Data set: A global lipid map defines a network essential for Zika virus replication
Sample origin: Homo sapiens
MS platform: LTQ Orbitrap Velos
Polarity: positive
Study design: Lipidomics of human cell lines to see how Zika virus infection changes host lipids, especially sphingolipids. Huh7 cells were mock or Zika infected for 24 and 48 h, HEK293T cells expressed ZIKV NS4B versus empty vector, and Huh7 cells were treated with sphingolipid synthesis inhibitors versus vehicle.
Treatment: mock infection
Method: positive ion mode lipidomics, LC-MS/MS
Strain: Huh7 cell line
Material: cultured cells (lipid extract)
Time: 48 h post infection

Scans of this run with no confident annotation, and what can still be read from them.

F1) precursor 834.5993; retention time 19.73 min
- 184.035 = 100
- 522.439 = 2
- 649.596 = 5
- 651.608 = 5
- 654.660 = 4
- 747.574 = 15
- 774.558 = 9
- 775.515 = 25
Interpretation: Tentative composition C48H85NO8P+. This scan alone may not settle the call.

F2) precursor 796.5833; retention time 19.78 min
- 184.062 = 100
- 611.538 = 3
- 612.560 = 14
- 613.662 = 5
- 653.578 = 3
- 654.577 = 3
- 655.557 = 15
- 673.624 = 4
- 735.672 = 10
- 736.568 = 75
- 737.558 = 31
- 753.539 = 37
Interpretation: Composition C45H83NO8P+; not identified further. This scan alone may not settle the call.

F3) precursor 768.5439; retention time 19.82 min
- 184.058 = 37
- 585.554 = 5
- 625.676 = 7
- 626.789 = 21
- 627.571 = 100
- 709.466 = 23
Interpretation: Likely the lipid PE 38:5 (C43H76NO8P, [M+H]+). The selected precursor is its M+2 isotope peak. Estimated probability 0.84.

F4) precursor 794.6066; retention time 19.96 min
- 184.017 = 100 "C7H7NO3P+"
- 611.495 = 13
- 651.591 = 8
- 652.559 = 38
- 653.525 = 86 "C39H74O5P+"
- 735.472 = 62
Interpretation: Tentative composition C46H85NO7P+. Class: Glycerophospholipids. This scan alone may not settle the call. Estimated probability 0.79.

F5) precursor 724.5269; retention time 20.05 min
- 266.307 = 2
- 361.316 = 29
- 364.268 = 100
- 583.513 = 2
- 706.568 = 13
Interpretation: Composition C41H75NO7P+; not identified further. This scan alone may not settle the call.

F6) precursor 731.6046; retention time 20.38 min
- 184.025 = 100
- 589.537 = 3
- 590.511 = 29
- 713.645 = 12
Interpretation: Tentative composition C41H84N2O6P+. Estimated probability 0.62.

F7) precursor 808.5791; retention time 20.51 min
- 146.982 = 67 "C2H5NaO4P+"
- 184.073 = 6
- 467.253 = 5 "C23H41NaO6P+"
- 504.345 = 2
- 603.534 = 34
- 625.516 = 100
- 749.509 = 70 "C41H75NaO8P+"
- 808.583 = 47 "C44H84NNaO8P+ precursor"
Interpretation: Tentative composition C44H84NNaO8P+. Class: Glycerophospholipids. Estimated probability 0.64.

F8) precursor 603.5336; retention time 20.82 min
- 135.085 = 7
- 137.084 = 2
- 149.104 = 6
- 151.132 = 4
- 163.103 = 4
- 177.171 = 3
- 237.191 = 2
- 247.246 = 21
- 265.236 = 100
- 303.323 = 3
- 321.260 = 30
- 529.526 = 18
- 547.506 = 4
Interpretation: Composition C39H71O4+; not identified further. This scan alone may not settle the call.

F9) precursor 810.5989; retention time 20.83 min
- 184.040 = 100 "C11H6NO2+"
- 625.568 = 3
- 626.558 = 13
- 627.556 = 5
- 749.590 = 8
- 750.531 = 75
- 751.554 = 29 "C43H78NO7P+•"
- 792.700 = 2
Interpretation: Likely the lipid PC 38:4 (C46H84NO8P, [M+H]+). Estimated probability 0.89.

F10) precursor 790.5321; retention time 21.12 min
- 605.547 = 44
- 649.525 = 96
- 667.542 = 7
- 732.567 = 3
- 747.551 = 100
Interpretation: Tentative composition C43H78NNaO8P+. This scan alone may not settle the call.

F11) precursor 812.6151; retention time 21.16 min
- 184.003 = 100
- 528.218 = 2
- 627.473 = 19 "C36H68O6P+"
- 631.614 = 2
- 753.452 = 3
- 794.587 = 3
Interpretation: Likely the lipid PC 38:3 (C46H86NO8P, [M+H]+). Estimated probability 0.72.

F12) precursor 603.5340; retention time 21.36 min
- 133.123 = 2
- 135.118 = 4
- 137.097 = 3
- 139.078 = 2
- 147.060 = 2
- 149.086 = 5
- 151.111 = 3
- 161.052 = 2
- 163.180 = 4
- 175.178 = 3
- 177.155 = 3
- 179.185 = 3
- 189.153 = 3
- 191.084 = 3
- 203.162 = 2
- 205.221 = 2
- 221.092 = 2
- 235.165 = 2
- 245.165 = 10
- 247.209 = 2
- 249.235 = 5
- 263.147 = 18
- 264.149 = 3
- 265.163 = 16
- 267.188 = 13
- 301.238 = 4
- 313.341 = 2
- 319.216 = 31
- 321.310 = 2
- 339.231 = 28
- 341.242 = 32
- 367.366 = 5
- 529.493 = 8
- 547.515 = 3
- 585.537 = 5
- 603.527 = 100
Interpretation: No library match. Formula: undetermined. Small ions: 137.097 C9H13O+, 133.123 C7H17O2+.

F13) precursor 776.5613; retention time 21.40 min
- 184.087 = 13
- 185.052 = 3
- 385.287 = 32 "C22H42O3P+"
- 392.286 = 100
- 635.684 = 3
- 652.615 = 3
- 758.584 = 14
Interpretation: Tentative composition C45H79NO7P+. Estimated probability 0.78.

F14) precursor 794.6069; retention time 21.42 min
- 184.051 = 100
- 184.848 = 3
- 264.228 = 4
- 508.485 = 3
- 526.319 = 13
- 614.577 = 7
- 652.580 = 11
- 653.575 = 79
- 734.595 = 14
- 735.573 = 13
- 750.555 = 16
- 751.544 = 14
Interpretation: Tentative composition C46H85NO7P+.

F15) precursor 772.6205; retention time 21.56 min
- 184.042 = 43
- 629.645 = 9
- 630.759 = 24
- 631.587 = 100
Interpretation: Tentative composition C44H87NO7P+.

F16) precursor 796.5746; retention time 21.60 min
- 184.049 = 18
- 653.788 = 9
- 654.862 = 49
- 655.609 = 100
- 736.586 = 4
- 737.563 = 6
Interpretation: Tentative composition C45H81NO8P+. The selected precursor is its M+2 isotope peak.
